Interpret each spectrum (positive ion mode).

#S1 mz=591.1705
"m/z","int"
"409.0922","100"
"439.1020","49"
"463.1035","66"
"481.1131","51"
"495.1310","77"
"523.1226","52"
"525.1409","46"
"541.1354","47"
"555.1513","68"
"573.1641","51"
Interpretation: C28H31O14+; most likely C28H30O14 as [M+H]+. No structure assigned. This scan alone may not settle the call. Estimated probability 0.78. RT = 4.3 min.
Peak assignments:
- m/z 409.0922 C22H17O8+
- m/z 439.1020 C23H19O9+
- m/z 463.1035 C25H19O9+
- m/z 481.1131 C25H21O10+
- m/z 495.1310 C26H23O10+ (loss of C2H8O4)
- m/z 523.1226 C27H23O11+ (loss of CH8O3)
- m/z 525.1409 C27H25O11+ (loss of CH6O3)
- m/z 541.1354 C27H25O12+ (loss of CH6O2)
- m/z 555.1513 C28H27O12+ (loss of 2 H2O)

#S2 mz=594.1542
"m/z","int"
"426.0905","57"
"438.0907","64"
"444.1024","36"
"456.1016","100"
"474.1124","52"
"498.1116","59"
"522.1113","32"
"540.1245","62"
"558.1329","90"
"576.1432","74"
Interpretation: Tentative composition C27H29O15+. The selected precursor is its M+1 isotope peak. RT = 4.3 min

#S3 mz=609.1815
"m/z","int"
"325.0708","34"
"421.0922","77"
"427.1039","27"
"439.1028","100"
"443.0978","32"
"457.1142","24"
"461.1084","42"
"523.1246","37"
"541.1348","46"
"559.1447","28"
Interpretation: C28H33O15+; most likely C28H32O15 as [M+H]+. No structure assigned. Estimated probability 0.98. RT = 4.3 min.
Peak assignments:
- m/z 325.0708 C18H13O6+
- m/z 427.1039 C22H19O9+
- m/z 443.0978 C22H19O10+
- m/z 457.1142 C23H21O10+
- m/z 461.1084 C22H21O11+
- m/z 523.1246 C27H23O11+ (loss of CH10O4)
- m/z 541.1348 C27H25O12+ (loss of CH8O3)
- m/z 559.1447 C27H27O13+ (loss of CH6O2)

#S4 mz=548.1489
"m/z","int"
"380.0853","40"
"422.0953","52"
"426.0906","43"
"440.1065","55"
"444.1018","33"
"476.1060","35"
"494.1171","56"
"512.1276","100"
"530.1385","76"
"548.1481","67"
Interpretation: The ion is C26H27O13+. The selected precursor is its M+1 isotope peak. RT = 4.4 min

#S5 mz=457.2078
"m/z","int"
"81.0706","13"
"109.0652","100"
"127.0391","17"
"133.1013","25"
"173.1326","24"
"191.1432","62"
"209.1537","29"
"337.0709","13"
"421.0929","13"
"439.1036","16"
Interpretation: C22H33O10+; most likely C22H32O10 as [M+H]+. No structure assigned. Estimated probability 0.88. RT = 4.5 min.
Ranked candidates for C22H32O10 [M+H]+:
- 8% CC1=CC(=O)CC(C)(C)C1C=CC(C)OC1OC(COC(=O)CC(=O)O)C(O)C(O)C1O (in silico)
- 4% CC(=O)C=CC1=C(C)CC(OC2OC(COC(=O)CC(=O)O)C(O)C(O)C2O)CC1(C)C (in silico)
- 88% not listed
Peak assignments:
- m/z 81.0706 C6H9+
- m/z 109.0652 C7H9O+
- m/z 127.0391 C6H7O3+
- m/z 133.1013 C10H13+
- m/z 173.1326 C13H17+
- m/z 191.1432 C13H19O+
- m/z 209.1537 C13H21O2+

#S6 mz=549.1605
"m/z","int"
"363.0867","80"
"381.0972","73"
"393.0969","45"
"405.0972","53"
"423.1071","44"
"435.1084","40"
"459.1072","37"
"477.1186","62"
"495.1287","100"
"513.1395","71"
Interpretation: Tentatively O=c1cc(-c2ccccc2)oc2c(C3OC(CO)C(O)C(O)C3O)c(O)c(C3OC(CO)C(O)C3O)c(O)c12 or a related isomer (C26H28O13, [M+H]+). Estimated probability 0.52. RT = 4.5 min.
Ranked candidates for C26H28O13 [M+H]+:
- 12% Chrysin 6-C-arabinoside 8-C-glucoside, O=c1cc(-c2ccccc2)oc2c(C3OC(CO)C(O)C(O)C3O)c(O)c(C3OCC(O)C(O)C3O)c(O)c12
- 11% Chrysin 6-C-glucoside 8-C-arabinoside, O=c1cc(-c2ccccc2)oc2c(C3OCC(O)C(O)C3O)c(O)c(C3OC(CO)C(O)C(O)C3O)c(O)c12
- 6% O=c1cc(-c2ccccc2)oc2c(C3OC(CO)C(O)C3O)c(O)c(C3OC(CO)C(O)C(O)C3O)c(O)c12
- 6% O=c1cc(-c2ccccc2)oc2c(C3OC(CO)C(O)C(O)C3O)c(O)c(C3OC(CO)C(O)C3O)c(O)c12
- 65% not listed
Peak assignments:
- m/z 381.0972 C21H17O7+
- m/z 405.0972 C23H17O7+
- m/z 423.1071 C23H19O8+
- m/z 435.1084 C24H19O8+
- m/z 459.1072 C26H19O8+ (loss of H10O5)
- m/z 477.1186 C26H21O9+ (loss of H8O4)
- m/z 495.1287 C26H23O10+ (loss of 3 H2O)
- m/z 513.1395 C26H25O11+ (loss of 2 H2O)

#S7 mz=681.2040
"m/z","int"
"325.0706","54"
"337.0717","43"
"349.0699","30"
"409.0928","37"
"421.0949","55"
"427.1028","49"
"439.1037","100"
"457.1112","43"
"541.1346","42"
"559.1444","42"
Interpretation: C31H37O17+; most likely C31H36O17 as [M+H]+. No structure assigned. Estimated probability 0.77. RT = 4.6 min.
Peak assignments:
- m/z 325.0706 C18H13O6+
- m/z 337.0717 C19H13O6+
- m/z 349.0699 C20H13O6+
- m/z 409.0928 C22H17O8+
- m/z 427.1028 C22H19O9+
- m/z 439.1037 C23H19O9+
- m/z 559.1444 C27H27O13+

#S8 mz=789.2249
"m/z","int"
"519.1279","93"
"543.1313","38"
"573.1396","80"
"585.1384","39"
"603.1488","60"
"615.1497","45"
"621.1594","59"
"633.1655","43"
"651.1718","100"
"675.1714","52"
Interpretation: Tentative composition C37H41O19+. This scan alone may not settle the call. Estimated probability 0.51. RT = 4.6 min.
Peak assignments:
- m/z 519.1279 C28H23O10+
- m/z 621.1594 C32H29O13+
- m/z 633.1655 C26H33O18+
- m/z 651.1718 C33H31O14+
- m/z 675.1714 C35H31O14+

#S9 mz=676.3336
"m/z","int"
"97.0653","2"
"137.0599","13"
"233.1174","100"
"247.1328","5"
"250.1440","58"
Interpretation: Tentative composition C32H52NO14+. The selected precursor is its M+2 isotope peak. Estimated probability 0.56. RT = 4.6 min

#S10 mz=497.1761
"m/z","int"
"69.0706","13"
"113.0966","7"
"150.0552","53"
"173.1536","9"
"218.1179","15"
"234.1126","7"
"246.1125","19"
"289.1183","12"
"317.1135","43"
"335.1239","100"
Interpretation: C22H29N2O11+; most likely C22H28N2O11 as [M+H]+. No structure assigned. Estimated probability 0.72. RT = 4.6 min.
Peak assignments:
- m/z 69.0706 C5H9+
- m/z 113.0966 C7H13O+
- m/z 150.0552 C8H8NO2+
- m/z 173.1536 C10H21O2+
- m/z 218.1179 C13H16NO2+
- m/z 234.1126 C13H16NO3+
- m/z 246.1125 C14H16NO3+
- m/z 289.1183 C15H17N2O4+
- m/z 317.1135 C16H17N2O5+
- m/z 335.1239 C16H19N2O6+

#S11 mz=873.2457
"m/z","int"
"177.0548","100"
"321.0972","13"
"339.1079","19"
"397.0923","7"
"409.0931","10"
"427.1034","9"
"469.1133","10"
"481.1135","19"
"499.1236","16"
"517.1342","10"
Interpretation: C41H45O21+; most likely C41H44O21 as [M+H]+. No structure assigned. Estimated probability 0.80. RT = 4.6 min.
Peak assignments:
- m/z 177.0548 C10H9O3+
- m/z 321.0972 C16H17O7+
- m/z 339.1079 C16H19O8+
- m/z 397.0923 C21H17O8+
- m/z 409.0931 C22H17O8+
- m/z 427.1034 C22H19O9+
- m/z 469.1133 C24H21O10+
- m/z 481.1135 C25H21O10+
- m/z 499.1236 C25H23O11+
- m/z 517.1342 C25H25O12+

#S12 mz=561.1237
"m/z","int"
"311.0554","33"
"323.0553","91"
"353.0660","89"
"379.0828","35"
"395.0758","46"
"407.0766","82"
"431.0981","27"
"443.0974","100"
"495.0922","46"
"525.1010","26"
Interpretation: Tentative composition C26H25O14+. Estimated probability 0.89. RT = 4.6 min.
Peak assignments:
- m/z 311.0554 C17H11O6+
- m/z 323.0553 C18H11O6+
- m/z 353.0660 C19H13O7+
- m/z 379.0828 C21H15O7+
- m/z 395.0758 C21H15O8+
- m/z 407.0766 C22H15O8+
- m/z 431.0981 C21H19O10+
- m/z 443.0974 C22H19O10+
- m/z 495.0922 C25H19O11+ (loss of CH6O3)

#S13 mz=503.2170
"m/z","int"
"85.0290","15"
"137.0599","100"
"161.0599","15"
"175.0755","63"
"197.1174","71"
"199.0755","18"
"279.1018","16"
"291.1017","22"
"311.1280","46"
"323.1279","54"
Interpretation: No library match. Formula candidates: C29H31N2O6+, score 0.08. Small ions: 85.0290 C4H5O2+. RT = 4.7 min

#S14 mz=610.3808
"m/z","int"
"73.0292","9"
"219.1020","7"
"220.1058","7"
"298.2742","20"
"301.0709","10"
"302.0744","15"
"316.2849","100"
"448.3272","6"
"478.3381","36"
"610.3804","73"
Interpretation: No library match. Formula: undetermined. Mass differences fit C5H8O4 to 478.3381. RT = 4.7 min

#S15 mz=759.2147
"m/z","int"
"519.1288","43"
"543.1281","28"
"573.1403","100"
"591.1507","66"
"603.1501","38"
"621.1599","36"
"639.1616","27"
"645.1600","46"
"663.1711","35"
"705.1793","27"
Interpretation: Tentative composition C36H39O18+. Estimated probability 0.63. RT = 4.7 min.
Peak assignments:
- m/z 519.1288 C28H23O10+
- m/z 591.1507 C31H27O12+
- m/z 621.1599 C32H29O13+
- m/z 645.1600 C34H29O13+
- m/z 663.1711 C34H31O14+ (loss of C2H8O4)

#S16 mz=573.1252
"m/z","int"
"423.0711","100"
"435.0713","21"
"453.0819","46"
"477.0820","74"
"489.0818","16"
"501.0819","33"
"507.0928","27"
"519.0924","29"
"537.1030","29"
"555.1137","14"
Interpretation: C27H25O14+; most likely C27H24O14 as [M+H]+. No structure assigned. Estimated probability 0.80. RT = 4.8 min.
Peak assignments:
- m/z 423.0711 C22H15O9+
- m/z 435.0713 C23H15O9+
- m/z 453.0819 C23H17O10+
- m/z 477.0820 C25H17O10+ (loss of C2H8O4)
- m/z 489.0818 C26H17O10+ (loss of CH8O4)
- m/z 501.0819 C27H17O10+ (loss of H8O4)
- m/z 507.0928 C26H19O11+ (loss of CH6O3)
- m/z 519.0924 C27H19O11+ (loss of 3 H2O)
- m/z 537.1030 C27H21O12+ (loss of 2 H2O)
- m/z 555.1137 C27H23O13+ (loss of H2O)

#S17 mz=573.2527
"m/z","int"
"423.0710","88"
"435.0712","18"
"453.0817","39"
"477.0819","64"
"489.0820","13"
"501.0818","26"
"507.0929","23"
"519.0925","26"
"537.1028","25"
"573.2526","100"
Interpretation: Tentative composition C27H41O13+. This scan alone may not settle the call. Some main peaks are unassigned, so the spectrum may be mixed. RT = 4.8 min

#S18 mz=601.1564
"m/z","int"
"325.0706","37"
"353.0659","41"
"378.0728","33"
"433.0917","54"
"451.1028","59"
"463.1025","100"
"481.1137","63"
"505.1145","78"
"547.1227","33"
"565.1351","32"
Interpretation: C29H29O14+; most likely C29H28O14 as [M+H]+. No structure assigned. Estimated probability 0.76. RT = 4.9 min.
Peak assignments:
- m/z 325.0706 C18H13O6+
- m/z 353.0659 C19H13O7+
- m/z 378.0728 C21H14O7+•
- m/z 433.0917 C24H17O8+
- m/z 451.1028 C24H19O9+
- m/z 463.1025 C25H19O9+
- m/z 481.1137 C25H21O10+
- m/z 505.1145 C27H21O10+ (loss of C2H8O4)
- m/z 547.1227 C29H23O11+ (loss of 3 H2O)
- m/z 565.1351 C29H25O12+ (loss of 2 H2O)

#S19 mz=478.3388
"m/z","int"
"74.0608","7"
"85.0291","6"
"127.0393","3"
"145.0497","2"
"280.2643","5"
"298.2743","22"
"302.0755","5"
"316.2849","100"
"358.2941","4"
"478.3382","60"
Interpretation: Tentatively the lipid HexCer 18:0;O2 (C24H47NO8, [M+H]+). Estimated probability 0.60. RT = 4.9 min.
Peak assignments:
- m/z 74.0608 C3H8NO+
- m/z 85.0291 C4H5O2+
- m/z 280.2643 C18H34NO+
- m/z 298.2743 C18H36NO2+
- m/z 316.2849 C18H38NO3+
- m/z 478.3382 C24H48NO8+ precursor

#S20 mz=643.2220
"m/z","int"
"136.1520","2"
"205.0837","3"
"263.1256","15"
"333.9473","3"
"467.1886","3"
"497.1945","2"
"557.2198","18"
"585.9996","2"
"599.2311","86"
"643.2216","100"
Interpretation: Tentative composition C27H40NaO16+. Estimated probability 0.79. RT = 4.9 min.
Peak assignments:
- m/z 263.1256 C13H20NaO4+
- m/z 557.2198 C24H38NaO13+ (loss of C3H2O3)
- m/z 599.2311 C26H40NaO14+ (loss of CO2)
- m/z 643.2216 C27H40NaO16+ precursor

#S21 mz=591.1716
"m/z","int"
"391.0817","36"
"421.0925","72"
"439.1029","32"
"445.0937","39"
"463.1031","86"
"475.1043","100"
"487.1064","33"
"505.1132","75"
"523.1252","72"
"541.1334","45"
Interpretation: Tentative composition C28H31O14+. Estimated probability 0.83. RT = 5.0 min.
Peak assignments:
- m/z 439.1029 C23H19O9+
- m/z 445.0937 C25H17O8+
- m/z 463.1031 C25H19O9+
- m/z 475.1043 C26H19O9+
- m/z 505.1132 C27H21O10+ (loss of CH10O4)
- m/z 523.1252 C27H23O11+ (loss of CH8O3)
- m/z 541.1334 C27H25O12+ (loss of CH6O2)

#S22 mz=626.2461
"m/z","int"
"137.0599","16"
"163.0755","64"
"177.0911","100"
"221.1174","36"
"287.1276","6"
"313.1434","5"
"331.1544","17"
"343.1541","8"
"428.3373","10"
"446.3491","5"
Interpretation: C29H40NO14+; most likely C29H36O14 as [M+NH4]+. No structure assigned. Estimated probability 0.90. RT = 5.0 min.
Ranked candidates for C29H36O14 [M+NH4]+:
- 19% COc1cc(C2Oc3c(OC)cc(CCCO)cc3C2COC2OC(COC(=O)CC(=O)O)C(O)C(O)C2O)ccc1O (in silico)
- 81% not listed
Peak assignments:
- m/z 137.0599 C8H9O2+
- m/z 163.0755 C10H11O2+
- m/z 177.0911 C11H13O2+
- m/z 221.1174 C13H17O3+
- m/z 287.1276 C17H19O4+
- m/z 313.1434 C19H21O4+
- m/z 331.1544 C19H23O5+
- m/z 343.1541 C20H23O5+

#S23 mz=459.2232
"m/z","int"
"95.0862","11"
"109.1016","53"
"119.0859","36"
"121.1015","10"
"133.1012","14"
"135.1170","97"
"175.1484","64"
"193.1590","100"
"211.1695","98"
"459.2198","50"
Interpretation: Tentatively CC1=CC(=O)CC(C)(C)C1CCC(C)OC1OC(COC(=O)CC(=O)O)C(O)C(O)C1O or a related isomer (C22H34O10, [M+H]+). Estimated probability 0.70. RT = 5.0 min.
Ranked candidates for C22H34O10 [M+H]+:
- 70% CC1=CC(=O)CC(C)(C)C1CCC(C)OC1OC(COC(=O)CC(=O)O)C(O)C(O)C1O
- 30% not listed
Peak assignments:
- m/z 95.0862 C7H11+
- m/z 109.1016 C8H13+
- m/z 119.0859 C9H11+
- m/z 121.1015 C9H13+
- m/z 133.1012 C10H13+
- m/z 135.1170 C10H15+
- m/z 175.1484 C13H19+
- m/z 193.1590 C13H21O+
- m/z 211.1695 C13H23O2+
- m/z 459.2198 C22H35O10+ precursor

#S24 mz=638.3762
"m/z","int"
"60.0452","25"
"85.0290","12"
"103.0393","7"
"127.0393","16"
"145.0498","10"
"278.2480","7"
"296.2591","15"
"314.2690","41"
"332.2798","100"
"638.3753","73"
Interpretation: C30H56NO13+; most likely C30H55NO13 as [M+H]+. No structure assigned. Estimated probability 0.84. RT = 5.0 min.
Peak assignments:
- m/z 60.0452 C2H6NO+
- m/z 85.0290 C4H5O2+
- m/z 103.0393 C4H7O3+
- m/z 127.0393 C6H7O3+
- m/z 145.0498 C6H9O4+
- m/z 278.2480 C18H32NO+
- m/z 296.2591 C18H34NO2+
- m/z 314.2690 C18H36NO3+
- m/z 332.2798 C18H38NO4+
- m/z 638.3753 C30H56NO13+ precursor

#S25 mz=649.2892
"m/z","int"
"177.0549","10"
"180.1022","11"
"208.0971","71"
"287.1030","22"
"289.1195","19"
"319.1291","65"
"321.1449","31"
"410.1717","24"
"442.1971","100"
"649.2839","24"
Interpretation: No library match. Formula candidates: C37H42N2NaO7+, score 0.09. RT = 5.0 min

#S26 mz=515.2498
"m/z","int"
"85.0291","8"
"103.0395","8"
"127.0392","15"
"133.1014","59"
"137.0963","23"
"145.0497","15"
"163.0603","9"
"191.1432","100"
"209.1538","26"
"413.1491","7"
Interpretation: C25H39O11+; most likely C25H38O11 as [M+H]+. No structure assigned. Estimated probability 0.84. RT = 5.0 min.
Ranked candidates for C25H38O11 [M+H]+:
- 9% CC1=CC(=O)CC(C)(C)C1C=CC(C)OC1OC(CO)C(O)C(OC(=O)CC(C)(O)CC(=O)O)C1O (in silico)
- 9% CC1=CC(=O)CC(C)(C)C1C=CC(C)OC1OC(COC(=O)CC(C)(O)CC(=O)O)C(O)C(O)C1O (in silico)
- 82% not listed
Peak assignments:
- m/z 85.0291 C4H5O2+
- m/z 103.0395 C4H7O3+
- m/z 127.0392 C6H7O3+
- m/z 133.1014 C10H13+
- m/z 137.0963 C9H13O+
- m/z 145.0497 C6H9O4+
- m/z 163.0603 C6H11O5+
- m/z 191.1432 C13H19O+
- m/z 209.1538 C13H21O2+

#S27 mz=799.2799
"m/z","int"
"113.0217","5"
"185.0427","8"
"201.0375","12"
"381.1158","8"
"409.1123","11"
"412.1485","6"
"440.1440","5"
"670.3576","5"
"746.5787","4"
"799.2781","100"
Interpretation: C38H48NaO17+; most likely C38H48O17 as [M+Na]+. No structure assigned. This scan alone may not settle the call. Estimated probability 0.88. RT = 5.0 min.
Peak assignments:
- m/z 113.0217 C3H6NaO3+
- m/z 185.0427 C6H10NaO5+
- m/z 201.0375 C6H10NaO6+
- m/z 381.1158 C16H22NaO9+
- m/z 412.1485 C21H25NaO7+•
- m/z 440.1440 C22H25NaO8+•
- m/z 799.2781 C38H48NaO17+ precursor

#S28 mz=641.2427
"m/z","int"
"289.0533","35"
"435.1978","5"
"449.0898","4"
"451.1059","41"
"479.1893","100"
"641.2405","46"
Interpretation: Tentative composition C30H41O15+. This scan alone may not settle the call. RT = 5.1 min

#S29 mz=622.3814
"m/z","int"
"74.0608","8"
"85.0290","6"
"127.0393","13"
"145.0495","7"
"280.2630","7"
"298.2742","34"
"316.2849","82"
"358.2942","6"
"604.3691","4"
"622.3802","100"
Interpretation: Tentative composition C30H56NO12+. This scan alone may not settle the call. Estimated probability 0.71. RT = 5.1 min.
Peak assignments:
- m/z 74.0608 C3H8NO+
- m/z 85.0290 C4H5O2+
- m/z 127.0393 C6H7O3+
- m/z 145.0495 C6H9O4+
- m/z 280.2630 C18H34NO+
- m/z 298.2742 C18H36NO2+
- m/z 316.2849 C18H38NO3+
- m/z 604.3691 C30H54NO11+ (loss of H2O)
- m/z 622.3802 C30H56NO12+ precursor

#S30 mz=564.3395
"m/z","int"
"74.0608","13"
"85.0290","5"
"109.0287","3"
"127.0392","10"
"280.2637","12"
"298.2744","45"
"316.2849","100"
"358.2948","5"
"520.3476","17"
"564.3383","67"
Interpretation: Tentative composition C27H50NO11+. Estimated probability 0.57. RT = 5.1 min.
Peak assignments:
- m/z 74.0608 C3H8NO+
- m/z 85.0290 C4H5O2+
- m/z 127.0392 C6H7O3+
- m/z 280.2637 C18H34NO+
- m/z 298.2744 C18H36NO2+
- m/z 316.2849 C18H38NO3+
- m/z 358.2948 C20H40NO4+
- m/z 520.3476 C26H50NO9+ (loss of CO2)
- m/z 564.3383 C27H50NO11+ precursor

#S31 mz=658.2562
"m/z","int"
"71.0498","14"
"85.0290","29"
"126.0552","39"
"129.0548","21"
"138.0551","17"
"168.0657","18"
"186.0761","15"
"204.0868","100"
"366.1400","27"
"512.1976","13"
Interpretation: Tentatively Glycan Le-Y Tetra, CC(=O)NC1C(O)OC(CO)C(OC2OC(CO)C(O)C(O)C2OC2OC(C)C(O)C(O)C2O)C1OC1OC(C)C(O)C(O)C1O or a related isomer (C26H45NO19, [M+H-H2O]+). Estimated probability 0.65. RT = 5.2 min.
Ranked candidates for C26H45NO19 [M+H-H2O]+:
- 7% Glycan Le-Y Tetra, CC(=O)NC1C(O)OC(CO)C(OC2OC(CO)C(O)C(O)C2OC2OC(C)C(O)C(O)C2O)C1OC1OC(C)C(O)C(O)C1O
- 4% Glycan Le-b Tetra, CC(=O)NC1C(O)OC(CO)C(OC2OC(C)C(O)C(O)C2O)C1OC1OC(CO)C(O)C(O)C1OC1OC(C)C(O)C(O)C1O
- 89% not listed
Peak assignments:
- m/z 71.0498 C4H7O+
- m/z 85.0290 C4H5O2+
- m/z 126.0552 C6H8NO2+
- m/z 129.0548 C6H9O3+
- m/z 138.0551 C7H8NO2+
- m/z 168.0657 C8H10NO3+
- m/z 186.0761 C8H12NO4+
- m/z 204.0868 C8H14NO5+
- m/z 366.1400 C14H24NO10+
- m/z 512.1976 C20H34NO14+

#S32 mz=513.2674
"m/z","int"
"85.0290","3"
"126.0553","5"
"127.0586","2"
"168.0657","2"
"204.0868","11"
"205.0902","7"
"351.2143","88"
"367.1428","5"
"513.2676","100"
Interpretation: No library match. Formula: undetermined. Mass differences fit C6H10O5 to 351.2143. Small ions: 126.0553 C6H8NO2+. RT = 5.2 min

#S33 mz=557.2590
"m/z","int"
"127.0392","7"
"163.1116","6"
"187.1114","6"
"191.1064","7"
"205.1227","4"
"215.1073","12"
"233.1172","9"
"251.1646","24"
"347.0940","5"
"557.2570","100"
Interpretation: Tentative composition C27H41O12+. Estimated probability 0.61. RT = 5.3 min.
Peak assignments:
- m/z 127.0392 C6H7O3+
- m/z 163.1116 C11H15O+
- m/z 187.1114 C13H15O+
- m/z 191.1064 C12H15O2+
- m/z 205.1227 C13H17O2+
- m/z 215.1073 C14H15O2+
- m/z 233.1172 C14H17O3+
- m/z 251.1646 C15H23O3+
- m/z 557.2570 C27H41O12+ precursor

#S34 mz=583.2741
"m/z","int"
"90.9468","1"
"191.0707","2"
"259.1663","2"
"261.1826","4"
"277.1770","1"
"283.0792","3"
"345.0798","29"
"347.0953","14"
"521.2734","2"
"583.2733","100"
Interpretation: C27H44NaO12+; most likely C27H44O12 as [M+Na]+. No structure assigned. This scan alone may not settle the call. Estimated probability 0.87. RT = 5.3 min.
Peak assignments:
- m/z 191.0707 C11H11O3+
- m/z 259.1663 C15H24NaO2+
- m/z 261.1826 C15H26NaO2+
- m/z 283.0792 C11H16NaO7+
- m/z 345.0798 C12H18NaO10+
- m/z 347.0953 C12H20NaO10+
- m/z 521.2734 C26H42NaO9+ (loss of CH2O3)
- m/z 583.2733 C27H44NaO12+ precursor

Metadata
Sample origin: Mucuna pruriens
Acquired on: Orbitrap Fusion
Study design: Survey of n-butanol extracts of many plant species and tissues (leaf, stem, flower) collected from a botanical garden, analysed by LC-MS/MS for plant peptides and metabolites. Each species and tissue is mostly a single extract, so the design does not support matched comparisons.
Material: leaf
Setting: botanical garden, adult live plants
Title: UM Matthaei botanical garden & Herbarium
